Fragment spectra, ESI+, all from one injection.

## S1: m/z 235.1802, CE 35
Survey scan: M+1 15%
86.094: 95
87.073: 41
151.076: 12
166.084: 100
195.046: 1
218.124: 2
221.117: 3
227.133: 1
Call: Ion formula probably C14H23N2O+. Some main peaks are unassigned, so the spectrum may be mixed. Elutes at 778 s.

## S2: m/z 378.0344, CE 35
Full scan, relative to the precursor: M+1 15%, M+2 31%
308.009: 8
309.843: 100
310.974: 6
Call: Reads as inorganic or metal-containing ion. A better scan would help confirm this. Elutes at 782 s.

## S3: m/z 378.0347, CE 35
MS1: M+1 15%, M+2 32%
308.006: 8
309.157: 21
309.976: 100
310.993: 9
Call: Reads as inorganic or metal-containing ion. A better scan would help confirm this. Elutes at 773 s.

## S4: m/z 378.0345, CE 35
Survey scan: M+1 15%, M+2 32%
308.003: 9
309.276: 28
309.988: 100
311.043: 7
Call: Reads as inorganic or metal-containing ion. A better scan would help confirm this. Elutes at 776 s.

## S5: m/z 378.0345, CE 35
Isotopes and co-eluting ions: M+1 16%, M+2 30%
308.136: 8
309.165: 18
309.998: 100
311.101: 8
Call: Reads as inorganic or metal-containing ion. A better scan would help confirm this. Elutes at 778 s.

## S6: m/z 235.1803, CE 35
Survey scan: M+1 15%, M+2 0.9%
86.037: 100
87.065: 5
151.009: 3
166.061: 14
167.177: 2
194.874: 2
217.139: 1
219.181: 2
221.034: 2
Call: Ion formula probably C14H23N2O+. Some main peaks are unassigned, so the spectrum may be mixed. Elutes at 785 s.

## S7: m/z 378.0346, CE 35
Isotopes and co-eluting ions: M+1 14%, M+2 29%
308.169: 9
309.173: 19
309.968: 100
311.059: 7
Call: Reads as inorganic or metal-containing ion. A better scan would help confirm this. Elutes at 784 s.

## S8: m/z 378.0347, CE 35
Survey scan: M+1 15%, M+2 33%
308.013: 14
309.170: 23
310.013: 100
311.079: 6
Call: Reads as inorganic or metal-containing ion. A better scan would help confirm this. Elutes at 786 s.

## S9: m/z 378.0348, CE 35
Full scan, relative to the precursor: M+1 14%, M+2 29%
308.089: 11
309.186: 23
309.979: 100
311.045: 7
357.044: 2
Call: Reads as inorganic or metal-containing ion. A better scan would help confirm this. Elutes at 756 s.

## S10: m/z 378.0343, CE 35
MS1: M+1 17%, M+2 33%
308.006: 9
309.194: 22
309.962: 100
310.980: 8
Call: Reads as inorganic or metal-containing ion. Elutes at 774 s.

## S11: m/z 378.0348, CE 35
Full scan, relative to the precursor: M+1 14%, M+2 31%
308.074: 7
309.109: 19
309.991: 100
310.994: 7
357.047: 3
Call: Reads as inorganic or metal-containing ion. A better scan would help confirm this. Elutes at 759 s.

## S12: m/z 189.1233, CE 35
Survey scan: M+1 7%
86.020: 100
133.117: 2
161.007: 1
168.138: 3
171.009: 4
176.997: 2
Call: Ion formula probably C8H17N2O3+. Some main peaks are unassigned, so the spectrum may be mixed. Elutes at 787 s.

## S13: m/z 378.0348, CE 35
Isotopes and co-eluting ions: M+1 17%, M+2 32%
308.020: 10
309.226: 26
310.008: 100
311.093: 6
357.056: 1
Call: Reads as inorganic or metal-containing ion. A better scan would help confirm this. Elutes at 771 s.

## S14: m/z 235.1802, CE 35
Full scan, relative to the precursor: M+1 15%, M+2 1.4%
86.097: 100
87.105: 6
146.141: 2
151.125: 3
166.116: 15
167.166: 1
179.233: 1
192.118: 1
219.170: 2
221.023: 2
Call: Ion formula probably C14H23N2O+. Elutes at 779 s.
Peak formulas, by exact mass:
86.097 C5H12N+ (loss of C9H11NO)

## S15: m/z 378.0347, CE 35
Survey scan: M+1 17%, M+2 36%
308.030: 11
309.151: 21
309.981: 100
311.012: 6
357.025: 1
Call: Reads as inorganic or metal-containing ion. A better scan would help confirm this. Elutes at 755 s.

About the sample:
Listed for the study as a whole: Jatropha curcas, blank sample
MS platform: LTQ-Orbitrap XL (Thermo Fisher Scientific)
Sample metadata: tissue: fruit; dev stage: stage 1 (female flower-buds); organism: Jatropha curcas; isolate: KDRI2022_SE15_JC0001
Data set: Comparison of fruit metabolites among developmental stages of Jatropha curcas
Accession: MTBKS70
